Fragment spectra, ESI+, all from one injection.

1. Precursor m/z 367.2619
Major (above 30% of base peak): 161.0966,367.2614 [C25H35O2+ (precursor)],145.1001 [C11H13+],133.1010,119.0847 [C9H11+],157.1005 [C12H13+],175.1475,131.0860 [C10H11+],209.1336,159.1161 [C12H15+],109.1009 [C8H13+],349.2509 [C25H33O+ loss of H2O],187.1485,149.0954 [C10H13O+],121.1001,147.1183
Moderate (10-30%): 173.1320,135.1169,107.0849 [C8H11+],197.1316 [C15H17+],161.1292,183.1164 [C14H15+]
The ion is C25H35O2+. (p = 0.99). Retention 8.8 min.
Ranked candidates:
CC(C=O)=CC=CC=C(C)C=CC=C(C)C=CC1C(C)=CC(O)CC1(C)C as [M+H]+, p=19%
CC(C=O)=CC=CC=C(C)C=CC=C(C)C=CC1(O)C(C)(C)CCCC1(C)O as [M+H-H2O]+, p=8%
not listed, p=73%

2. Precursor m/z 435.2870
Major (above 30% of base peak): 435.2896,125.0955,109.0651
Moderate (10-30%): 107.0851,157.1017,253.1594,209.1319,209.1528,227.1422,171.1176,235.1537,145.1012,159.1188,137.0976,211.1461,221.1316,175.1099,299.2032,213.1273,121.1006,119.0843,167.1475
Tentative composition C29H39O3+. A better scan would help confirm this. Retention 8.9 min.

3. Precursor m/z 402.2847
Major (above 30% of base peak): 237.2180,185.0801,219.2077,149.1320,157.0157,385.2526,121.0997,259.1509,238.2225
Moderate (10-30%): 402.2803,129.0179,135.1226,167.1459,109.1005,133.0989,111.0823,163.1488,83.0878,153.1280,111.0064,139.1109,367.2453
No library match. No formula scored well. Fragments with one fitting formula: 129.0179 C5H5O4+, 109.1005 C8H13+. Retention 8.9 min.

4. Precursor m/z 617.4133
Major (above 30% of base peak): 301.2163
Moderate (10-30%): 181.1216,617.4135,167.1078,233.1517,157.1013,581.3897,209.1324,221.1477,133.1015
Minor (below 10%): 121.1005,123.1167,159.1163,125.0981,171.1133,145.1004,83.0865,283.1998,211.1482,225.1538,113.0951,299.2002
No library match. No formula scored well. Mass differences fit 2 H2O to 581.3897. Fragments with one fitting formula: 159.1163 C12H15+, 157.1013 C12H13+, 145.1004 C11H13+. Retention 9.1 min.

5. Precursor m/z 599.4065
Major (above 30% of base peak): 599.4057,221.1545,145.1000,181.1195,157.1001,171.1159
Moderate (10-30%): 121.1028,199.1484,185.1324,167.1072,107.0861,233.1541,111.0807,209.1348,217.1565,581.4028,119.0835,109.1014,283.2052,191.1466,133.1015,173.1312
Tentative composition C40H55O4+. Retention 9.1 min.

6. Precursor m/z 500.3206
Major (above 30% of base peak): 465.2841 [C26H41O7+ loss of H2O + NH3],261.2212 [C18H29O+]
Moderate (10-30%): 466.2863,205.0700 [C8H13O6+]
Minor (below 10%): 483.2886,187.0582,423.2672,127.0390 [C6H7O3+],243.2097,107.0826,85.0273,145.0497,149.1313,159.1131,465.3647,109.1013,155.0365,233.2229,262.2184,161.1332,165.1260
Tentative composition C26H46NO8+. (p = 0.89). Retention 9.2 min.

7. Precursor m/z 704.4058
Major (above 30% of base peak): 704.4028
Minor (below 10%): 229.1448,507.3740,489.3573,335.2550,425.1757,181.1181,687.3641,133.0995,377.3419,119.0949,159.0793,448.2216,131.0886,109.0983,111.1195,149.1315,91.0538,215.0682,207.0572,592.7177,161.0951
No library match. No formula scored well. Fragments with one fitting formula: 91.0538 C7H7+. Retention 9.2 min.

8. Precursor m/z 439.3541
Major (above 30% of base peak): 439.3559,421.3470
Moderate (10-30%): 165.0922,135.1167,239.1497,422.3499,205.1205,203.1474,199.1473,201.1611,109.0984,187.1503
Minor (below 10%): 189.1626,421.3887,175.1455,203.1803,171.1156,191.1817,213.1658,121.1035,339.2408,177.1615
The ion is C30H47O2+. A better scan would help confirm this. Retention 9.3 min.

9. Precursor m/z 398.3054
Major (above 30% of base peak): 263.2356 [C18H31O+],245.2257 [C18H29+]
Moderate (10-30%): 264.2378
Minor (below 10%): 381.2778 [C26H37O2+ loss of NH3],161.1335,123.1162,263.2664,137.1336,380.2918 [C26H38NO+ loss of H2O],191.1805,107.0838,81.0733,398.3083 [C26H40NO2+ (precursor)],175.1489,163.1471 [C12H19+],381.2369,93.0721,179.1783 [C13H23+],147.1163,195.1192,299.2041,95.0837
Tentative composition C26H40NO2+. (p = 0.83). Retention 9.3 min.

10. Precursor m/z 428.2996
Major (above 30% of base peak): 263.2363 [C18H31O+],245.2262 [C18H29+]
Moderate (10-30%): 428.2996 [C23H42NO6+ (precursor)],175.1460
Minor (below 10%): 131.0493 [C9H7O+],163.1528,264.2363,161.1331,135.1168,125.0938,165.1303,181.1580 [C12H21O+],111.0790,189.1665,179.1410,109.1009 [C8H13+],81.0708,167.1399,95.0856 [C7H11+],83.0852 [C6H11+],207.1730 [C14H23O+],147.1184
Tentative composition C23H42NO6+. (p = 0.87). Retention 9.4 min.

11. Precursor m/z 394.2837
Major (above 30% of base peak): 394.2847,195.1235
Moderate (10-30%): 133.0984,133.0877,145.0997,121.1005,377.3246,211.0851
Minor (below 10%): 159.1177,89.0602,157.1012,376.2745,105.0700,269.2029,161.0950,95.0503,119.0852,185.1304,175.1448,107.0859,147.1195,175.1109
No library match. No formula scored well. Fragments with one fitting formula: 157.1012 C12H13+, 119.0852 C9H11+, 107.0859 C8H11+, 105.0700 C8H9+. Retention 9.4 min.

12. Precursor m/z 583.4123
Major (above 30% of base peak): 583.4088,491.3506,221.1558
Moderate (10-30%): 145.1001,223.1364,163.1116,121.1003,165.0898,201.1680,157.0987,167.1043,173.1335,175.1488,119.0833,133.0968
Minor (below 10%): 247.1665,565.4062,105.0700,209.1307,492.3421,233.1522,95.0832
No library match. No formula scored well. Fragments with one fitting formula: 163.1116 C11H15O+, 145.1001 C11H13+, 105.0700 C8H9+. Retention 9.4 min.

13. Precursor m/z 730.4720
Major (above 30% of base peak): 489.3521,335.2560 [C21H35O3+],517.3845 [C32H53O5+],270.3138 [C18H40N+]
Moderate (10-30%): 135.1152,533.3759,163.1086,93.0707,273.1703 [C17H23NO2+•],255.1577 [C14H23O4+],109.1008 [C8H13+],239.1623 [C14H23O3+],490.3641 [C30H50O5+•],181.1216 [C11H17O2+],261.2231,107.0851 [C8H11+],145.1001 [C11H13+],121.1003,165.1259 [C11H17O+],451.3136,147.1177,133.1007
Tentative composition C38H68NO12+. (p = 0.60). Retention 9.4 min.

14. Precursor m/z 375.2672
Major (above 30% of base peak): 121.1004,145.1001 [C11H13+],375.2652 [C27H35O+ (precursor)],157.1009 [C12H13+],119.0843 [C9H11+],159.1172 [C12H15+],133.0999,107.0851 [C8H11+],147.1165,93.0704 [C7H9+],173.1319,95.0864,131.0852 [C10H11+],187.1479 [C14H19+],105.0691 [C8H9+],171.1167 [C13H15+],169.1007 [C13H13+],175.1118 [C12H15O+],135.1176,175.1463
Moderate (10-30%): 253.1579 [C18H21O+],183.1155 [C14H15+]
Tentative composition C27H35O+. (p = 0.74). Retention 9.4 min.
Ranked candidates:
3-hydroxy-10'-apo-alpha-carotenal, CC(C=CC=O)=CC=CC=C(C)C=CC=C(C)C=CC1C(C)=CC(O)CC1(C)C as [M+H-H2O]+, p=13%
CC(C=CC=O)=CC=CC=C(C)C=CC=C(C)C=CC1C(C)=CC=CC1(C)C as [M+H]+ (in silico), p=9%
not listed, p=78%

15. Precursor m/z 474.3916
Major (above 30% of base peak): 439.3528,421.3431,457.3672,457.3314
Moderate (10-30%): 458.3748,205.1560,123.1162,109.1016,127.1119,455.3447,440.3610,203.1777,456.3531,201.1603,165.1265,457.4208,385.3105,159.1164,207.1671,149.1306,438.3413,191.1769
Tentative composition C30H52NO3+. Retention 9.5 min.

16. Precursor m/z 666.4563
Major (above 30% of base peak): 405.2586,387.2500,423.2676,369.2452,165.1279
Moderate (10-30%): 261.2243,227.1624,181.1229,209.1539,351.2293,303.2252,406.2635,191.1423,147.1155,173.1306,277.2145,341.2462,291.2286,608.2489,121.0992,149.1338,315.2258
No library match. No formula scored well. Retention 9.5 min.

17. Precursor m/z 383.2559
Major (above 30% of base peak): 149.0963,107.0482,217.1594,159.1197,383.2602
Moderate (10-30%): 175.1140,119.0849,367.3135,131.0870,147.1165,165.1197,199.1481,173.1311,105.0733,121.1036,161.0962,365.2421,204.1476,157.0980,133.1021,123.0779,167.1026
Tentative composition C25H35O3+. Retention 9.5 min.

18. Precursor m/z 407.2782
Major (above 30% of base peak): 149.0230 [C8H5O3+]
Moderate (10-30%): 167.0338 [C8H7O4+],111.1163 [C8H15+]
Minor (below 10%): 407.2819 [C24H39O5+ (precursor)],113.1327 [C8H17+],150.0301,129.1257,389.2739,168.0367,109.0618,389.2896,135.0831,175.1157
Likely formula C24H38O5 ([M+H]+, ion C24H39O5+). Likely class: Benzene and substituted derivatives. (p = 0.96). Retention 9.5 min.
Ranked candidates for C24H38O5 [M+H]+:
CCCCC(CC)COC(=O)c1ccccc1C(=O)OCC(CC)CC(O)CC, p=5%
CCCCCCCCOC(=O)c1ccccc1C(=O)OCCCCCCCCO (in silico), p=5%
not listed, p=90%

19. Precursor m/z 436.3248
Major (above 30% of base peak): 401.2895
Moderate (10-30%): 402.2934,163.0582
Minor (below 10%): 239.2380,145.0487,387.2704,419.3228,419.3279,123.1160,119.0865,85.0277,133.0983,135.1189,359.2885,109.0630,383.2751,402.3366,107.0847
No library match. Candidate ion formulas, none certain: C22H46NO7+ 0.19. Retention 9.6 min.

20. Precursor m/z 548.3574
Major (above 30% of base peak): 405.2627 [C24H37O5+],423.2718 [C24H39O6+],387.2518 [C24H35O4+],261.2200 [C18H29O+],369.2388
Moderate (10-30%): 548.3636,303.2274,135.1205,88.0769,285.2166,351.2643,513.3253,277.2184,145.1015 [C11H13+],370.2476 [C24H34O3+•],291.2307 [C19H31O2+],83.0883,309.1773,277.1489,256.2619 [C16H34NO+],107.0851 [C8H11+],175.1581
Tentative composition C31H50NO7+. A better scan would help confirm this. (p = 0.83). Retention 9.8 min.

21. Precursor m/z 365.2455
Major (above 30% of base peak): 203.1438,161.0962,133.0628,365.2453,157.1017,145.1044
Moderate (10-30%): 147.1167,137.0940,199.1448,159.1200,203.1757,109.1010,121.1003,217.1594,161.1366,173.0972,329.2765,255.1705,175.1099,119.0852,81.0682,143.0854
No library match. No formula scored well. Fragments with one fitting formula: 143.0854 C11H11+, 119.0852 C9H11+, 109.1010 C8H13+. Retention 9.8 min.

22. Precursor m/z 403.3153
Major (above 30% of base peak): 386.2874 [C21H40NO5+ loss of NH3],239.2352 [C16H31O+],387.2757
Moderate (10-30%): 109.0989,148.0557,95.0853 [C7H11+]
Minor (below 10%): 240.2391,137.1367,97.1021,123.1166,130.0475,81.0686 [C6H9+],368.2758,195.1725,71.0852 [C5H11+],151.1123,257.2458 [C16H33O2+],124.1194,139.1468 [C10H19+],83.0871,219.2062 [C11H27N2O2+],219.1780
Tentative composition C21H43N2O5+. (p = 0.87). Retention 9.9 min.

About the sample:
Source given for the study: eudicotyledons
MS platform: Maxis II q-TOF
Preparation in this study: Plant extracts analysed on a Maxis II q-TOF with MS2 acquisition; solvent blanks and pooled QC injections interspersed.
Project: Various plant parts
